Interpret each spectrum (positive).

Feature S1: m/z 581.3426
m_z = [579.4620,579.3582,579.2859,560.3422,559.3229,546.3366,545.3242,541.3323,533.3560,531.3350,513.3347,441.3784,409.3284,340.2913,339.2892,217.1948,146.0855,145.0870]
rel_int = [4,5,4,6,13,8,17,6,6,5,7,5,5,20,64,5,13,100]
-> Likely formula C28H53O10P ([M+H]+, ion C28H54O10P+). (p = 0.79). tR 9.1 min.
Peak formulas, by exact mass: m/z 145.0870 C7H13O3+; m/z 217.1948 C16H25+; m/z 339.2892 C21H39O3+; m/z 545.3242 C28H50O8P+

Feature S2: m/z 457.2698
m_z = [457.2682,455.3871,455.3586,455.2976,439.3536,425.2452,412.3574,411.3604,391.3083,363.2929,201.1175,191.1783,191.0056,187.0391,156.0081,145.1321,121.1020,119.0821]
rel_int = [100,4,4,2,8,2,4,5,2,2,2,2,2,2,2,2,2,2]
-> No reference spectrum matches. No formula scored well. Losses from the precursor: CH4O to 425.2452. Low-mass fragments fit 121.1020 C9H13+. tR 9.1 min.

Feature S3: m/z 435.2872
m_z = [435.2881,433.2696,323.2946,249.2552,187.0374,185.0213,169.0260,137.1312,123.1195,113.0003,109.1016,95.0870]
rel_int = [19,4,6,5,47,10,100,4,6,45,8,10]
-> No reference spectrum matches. Formula candidates: C22H44O6P+ 0.45. Low-mass fragments fit 109.1016 C8H13+. tR 9.0 min.

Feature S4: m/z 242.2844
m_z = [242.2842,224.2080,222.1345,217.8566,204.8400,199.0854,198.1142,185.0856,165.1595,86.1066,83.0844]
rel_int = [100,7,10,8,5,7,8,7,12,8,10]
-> Tentative composition C16H36N+. tR 9.1 min.

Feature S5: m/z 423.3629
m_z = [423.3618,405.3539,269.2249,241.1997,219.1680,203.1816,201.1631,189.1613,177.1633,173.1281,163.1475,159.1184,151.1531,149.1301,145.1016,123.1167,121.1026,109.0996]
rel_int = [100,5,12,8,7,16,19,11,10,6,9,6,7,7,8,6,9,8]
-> Composition C30H47O+; not identified further. tR 9.0 min.

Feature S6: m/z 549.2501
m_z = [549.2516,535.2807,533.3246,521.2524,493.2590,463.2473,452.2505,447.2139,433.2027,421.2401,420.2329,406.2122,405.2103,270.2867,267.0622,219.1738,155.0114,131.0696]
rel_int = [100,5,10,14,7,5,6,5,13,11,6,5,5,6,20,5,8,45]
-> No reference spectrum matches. No formula scored well. Losses from the precursor: CO to 521.2524, C3H2O3 to 463.2473. tR 9.1 min.

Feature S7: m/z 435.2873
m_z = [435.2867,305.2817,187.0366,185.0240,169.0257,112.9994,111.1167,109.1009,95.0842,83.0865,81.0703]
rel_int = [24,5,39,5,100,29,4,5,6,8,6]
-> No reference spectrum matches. Formula candidates: C24H39N2O5+ 0.14. Low-mass fragments fit 83.0865 C6H11+, 81.0703 C6H9+. tR 9.1 min.

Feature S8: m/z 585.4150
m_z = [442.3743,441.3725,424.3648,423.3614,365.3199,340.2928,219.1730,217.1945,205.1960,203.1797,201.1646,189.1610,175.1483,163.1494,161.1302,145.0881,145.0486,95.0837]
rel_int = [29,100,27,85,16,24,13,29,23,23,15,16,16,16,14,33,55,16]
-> Tentative composition C36H57O6+. A better scan would help confirm this. (p = 0.86). tR 9.1 min.
Peak formulas, by exact mass: m/z 145.0486 C6H9O4+; m/z 163.1494 C12H19+; m/z 175.1483 C13H19+; m/z 201.1646 C15H21+; m/z 203.1797 C15H23+; m/z 205.1960 C15H25+; m/z 217.1945 C16H25+; m/z 219.1730 C15H23O+; m/z 365.3199 C27H41+; m/z 423.3614 C30H47O+; m/z 441.3725 C30H49O2+

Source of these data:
Species: Mus musculus
MS platform: maXis
Treatment: poly I:C, Streptococcus
Material: cecum
Data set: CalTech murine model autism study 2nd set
